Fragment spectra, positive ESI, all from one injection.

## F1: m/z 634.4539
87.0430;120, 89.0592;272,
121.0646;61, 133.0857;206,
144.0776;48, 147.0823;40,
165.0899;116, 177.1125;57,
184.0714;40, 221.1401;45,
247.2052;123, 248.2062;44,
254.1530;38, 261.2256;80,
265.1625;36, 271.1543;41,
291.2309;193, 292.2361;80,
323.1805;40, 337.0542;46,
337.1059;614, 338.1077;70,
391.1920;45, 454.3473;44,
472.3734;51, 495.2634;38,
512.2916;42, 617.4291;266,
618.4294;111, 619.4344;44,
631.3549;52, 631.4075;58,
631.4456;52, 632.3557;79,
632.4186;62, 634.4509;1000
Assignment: Tentative composition C33H64NO10+. A better scan would help confirm this. Observed at 379 s.
Peaks:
- 634.4509: C33H64NO10+ precursor
- 617.4291: C33H61O10+ (loss of NH3)
- 323.1805: C25H23+
- 291.2309: C19H31O2+
- 271.1543: C14H23O5+
- 254.1530: C17H20NO+
- 247.2052: C17H27O+
- 177.1125: C8H17O4+
- 165.0899: C10H13O2+
- 133.0857: C6H13O3+
- 121.0646: C8H9O+
- 89.0592: C4H9O2+
- 87.0430: C4H7O2+

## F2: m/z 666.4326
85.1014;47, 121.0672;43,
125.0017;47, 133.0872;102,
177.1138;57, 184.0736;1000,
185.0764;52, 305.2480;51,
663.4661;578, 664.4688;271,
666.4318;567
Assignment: Probably PC 25:1;O2, C33H64NO10P, as [M+H]+. A better scan would help confirm this. Observed at 379 s.
Peaks:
- 666.4318: C33H65NO10P+ precursor
- 305.2480: C20H33O2+
- 184.0736: C5H15NO4P+
- 85.1014: C6H13+

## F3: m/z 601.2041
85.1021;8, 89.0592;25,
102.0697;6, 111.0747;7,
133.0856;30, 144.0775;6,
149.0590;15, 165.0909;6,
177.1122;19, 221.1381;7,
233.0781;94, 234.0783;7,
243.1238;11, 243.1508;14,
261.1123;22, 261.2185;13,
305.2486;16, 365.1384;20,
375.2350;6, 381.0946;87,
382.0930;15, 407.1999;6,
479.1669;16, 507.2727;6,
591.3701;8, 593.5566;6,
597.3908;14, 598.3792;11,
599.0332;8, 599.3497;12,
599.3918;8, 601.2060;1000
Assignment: Tentative composition C32H34NaO10+. A better scan would help confirm this. Observed at 380 s.
Peaks:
- 601.2060: C32H34NaO10+ precursor
- 479.1669: C25H28NaO8+
- 365.1384: C22H21O5+
- 261.1123: C15H17O4+
- 243.1238: C12H19O5+
- 233.0781: C11H14NaO4+
- 221.1381: C10H21O5+
- 177.1122: C8H17O4+
- 165.0909: C10H13O2+
- 149.0590: C9H9O2+
- 133.0856: C6H13O3+
- 89.0592: C4H9O2+
- 85.1021: C6H13+

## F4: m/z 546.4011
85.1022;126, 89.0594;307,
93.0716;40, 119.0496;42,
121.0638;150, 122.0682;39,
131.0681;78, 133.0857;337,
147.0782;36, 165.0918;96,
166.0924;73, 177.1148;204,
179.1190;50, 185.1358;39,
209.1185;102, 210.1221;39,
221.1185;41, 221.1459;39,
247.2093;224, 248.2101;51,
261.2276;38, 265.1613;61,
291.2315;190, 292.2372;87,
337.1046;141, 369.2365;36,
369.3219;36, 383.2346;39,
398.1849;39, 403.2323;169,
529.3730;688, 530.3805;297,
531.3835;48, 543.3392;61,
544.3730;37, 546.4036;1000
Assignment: Mass differences fit NH3 to 529.3730. Small ions: 165.0918 C10H13O2+, 89.0594 C4H9O2+. Often a marker: 89.0594 (polyethylene glycol unit); isomers are possible. Observed at 380 s.

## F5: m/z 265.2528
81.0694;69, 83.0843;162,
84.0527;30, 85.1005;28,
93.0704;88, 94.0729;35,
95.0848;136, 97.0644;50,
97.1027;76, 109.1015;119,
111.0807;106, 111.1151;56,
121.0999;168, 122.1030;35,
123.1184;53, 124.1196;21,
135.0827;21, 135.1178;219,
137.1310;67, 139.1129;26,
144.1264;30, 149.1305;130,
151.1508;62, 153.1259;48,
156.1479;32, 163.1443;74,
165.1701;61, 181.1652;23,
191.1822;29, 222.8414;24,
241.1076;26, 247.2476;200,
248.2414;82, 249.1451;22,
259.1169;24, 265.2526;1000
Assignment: Ion formula C18H33O+; adduct and structure open. A better scan would help confirm this. Observed at 382 s.

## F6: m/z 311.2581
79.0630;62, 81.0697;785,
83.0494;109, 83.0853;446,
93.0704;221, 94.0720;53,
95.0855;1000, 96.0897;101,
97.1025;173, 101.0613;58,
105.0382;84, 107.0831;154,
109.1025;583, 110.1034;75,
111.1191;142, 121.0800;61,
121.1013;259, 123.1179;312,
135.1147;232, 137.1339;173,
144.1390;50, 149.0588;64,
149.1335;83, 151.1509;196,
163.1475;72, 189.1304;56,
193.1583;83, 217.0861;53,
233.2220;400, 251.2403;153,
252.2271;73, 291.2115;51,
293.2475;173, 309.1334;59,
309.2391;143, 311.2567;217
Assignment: Ion formula C19H35O3+; adduct and structure open. A better scan would help confirm this. Observed at 383 s.
Peaks:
- 311.2567: C19H35O3+ precursor
- 293.2475: C19H33O2+ (loss of H2O)
- 193.1583: C13H21O+
- 163.1475: C12H19+
- 121.1013: C9H13+
- 95.0855: C7H11+
- 93.0704: C7H9+
- 83.0853: C6H11+
- 83.0494: C5H7O+
- 81.0697: C6H9+

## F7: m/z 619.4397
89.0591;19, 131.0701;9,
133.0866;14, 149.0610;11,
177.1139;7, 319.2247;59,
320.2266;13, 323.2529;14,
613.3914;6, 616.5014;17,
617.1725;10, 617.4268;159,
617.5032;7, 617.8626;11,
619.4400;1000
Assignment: Tentative composition C31H64NaO10+. Another ion of the same compound would help confirm this. Observed at 383 s.

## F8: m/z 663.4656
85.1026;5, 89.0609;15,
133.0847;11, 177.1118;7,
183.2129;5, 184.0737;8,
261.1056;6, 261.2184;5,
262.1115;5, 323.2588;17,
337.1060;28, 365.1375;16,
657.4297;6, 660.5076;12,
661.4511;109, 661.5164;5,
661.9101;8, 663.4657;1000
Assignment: Tentative composition C33H68NaO11+. Another ion of the same compound would help confirm this. Observed at 384 s.

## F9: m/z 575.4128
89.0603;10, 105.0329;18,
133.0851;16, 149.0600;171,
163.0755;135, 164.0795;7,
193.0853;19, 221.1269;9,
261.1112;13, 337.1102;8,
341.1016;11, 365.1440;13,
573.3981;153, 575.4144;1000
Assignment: Likely formula C29H60O9 ([M+Na]+, ion C29H60NaO9+). Another ion of the same compound would help confirm this. Observed at 384 s.
Peaks:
- 575.4144: C29H60NaO9+ precursor
- 193.0853: C11H13O3+
- 163.0755: C10H11O2+
- 149.0600: C9H9O2+
- 133.0851: C6H13O3+
- 105.0329: C7H5O+
- 89.0603: C4H9O2+

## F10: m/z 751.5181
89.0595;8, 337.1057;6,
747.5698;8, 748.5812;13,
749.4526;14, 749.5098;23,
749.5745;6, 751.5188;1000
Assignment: Ion formula C37H76NaO13+; adduct and structure open. Another ion of the same compound would help confirm this. Observed at 384 s.

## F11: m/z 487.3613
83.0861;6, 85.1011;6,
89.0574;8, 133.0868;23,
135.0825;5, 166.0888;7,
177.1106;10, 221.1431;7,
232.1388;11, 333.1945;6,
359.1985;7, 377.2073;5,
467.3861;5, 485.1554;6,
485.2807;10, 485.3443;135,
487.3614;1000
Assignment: Tentative composition C25H52NaO7+. Another ion of the same compound would help confirm this. Observed at 385 s.

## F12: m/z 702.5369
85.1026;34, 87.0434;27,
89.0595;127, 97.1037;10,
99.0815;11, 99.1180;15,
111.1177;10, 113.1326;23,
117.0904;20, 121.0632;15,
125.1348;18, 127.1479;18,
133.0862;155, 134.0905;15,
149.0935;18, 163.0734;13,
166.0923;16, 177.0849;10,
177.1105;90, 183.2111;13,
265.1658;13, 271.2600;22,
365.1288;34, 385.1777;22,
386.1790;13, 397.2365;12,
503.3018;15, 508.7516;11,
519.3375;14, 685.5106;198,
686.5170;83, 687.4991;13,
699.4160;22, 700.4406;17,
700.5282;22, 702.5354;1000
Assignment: Tentative composition C35H76NO12+. A better scan would help confirm this. Observed at 386 s.
Peaks:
- 702.5354: C35H76NO12+ precursor
- 685.5106: C35H73O12+ (loss of NH3)
- 265.1658: C12H25O6+
- 183.2111: C13H27+
- 133.0862: C6H13O3+
- 127.1479: C9H19+
- 117.0904: C6H13O2+
- 113.1326: C8H17+
- 111.1177: C8H15+
- 89.0595: C4H9O2+
- 87.0434: C4H7O2+
Chance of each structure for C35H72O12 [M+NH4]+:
- CCCCCCCCCCCCCOCCOCCOCCOCCOCCOCCOCCOCCOCCOCCOCCO, p=14%
- not listed, p=86%

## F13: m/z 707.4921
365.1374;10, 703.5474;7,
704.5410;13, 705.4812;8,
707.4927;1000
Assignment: Tentative composition C35H72NaO12+. Another ion of the same compound would help confirm this. Observed at 389 s.

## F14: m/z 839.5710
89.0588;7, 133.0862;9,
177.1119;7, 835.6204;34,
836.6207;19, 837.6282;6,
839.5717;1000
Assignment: Small ions: 133.0862 C6H13O3+, 89.0588 C4H9O2+. Often a marker: 133.0862 (polyethylene glycol unit), 89.0588 (polyethylene glycol unit); isomers are possible. Observed at 393 s.

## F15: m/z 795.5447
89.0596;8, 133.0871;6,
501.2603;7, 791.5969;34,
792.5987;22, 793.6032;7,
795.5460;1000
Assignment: Tentative composition C39H80NaO14+. Another ion of the same compound would help confirm this. Observed at 395 s.

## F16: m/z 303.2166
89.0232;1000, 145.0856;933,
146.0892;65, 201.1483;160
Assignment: [M+H]+ of C16H30O5, probably dibutyl 2-butoxybutanedioate, CCCCOC(=O)CC(OCCCC)C(=O)OCCCC. Observed at 397 s.
Peaks:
- 201.1483: C11H21O3+
- 145.0856: C7H13O3+
- 89.0232: C3H5O3+
Chance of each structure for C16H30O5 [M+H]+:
- dibutyl 2-butoxybutanedioate, CCCCOC(=O)CC(OCCCC)C(=O)OCCCC, p=72%
- bis(2-methylpropyl) 2-(2-methylpropoxy)butanedioate, CC(C)COC(=O)CC(OCC(C)C)C(=O)OCC(C)C, p=3%
- not listed, p=25%

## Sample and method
Sample origin: Homo sapiens
Instrument: maXis
Preparation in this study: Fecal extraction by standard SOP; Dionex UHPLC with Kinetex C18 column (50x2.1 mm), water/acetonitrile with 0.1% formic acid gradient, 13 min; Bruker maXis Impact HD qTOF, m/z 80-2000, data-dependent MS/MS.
Material: feces
Data set: Danone fermentation study
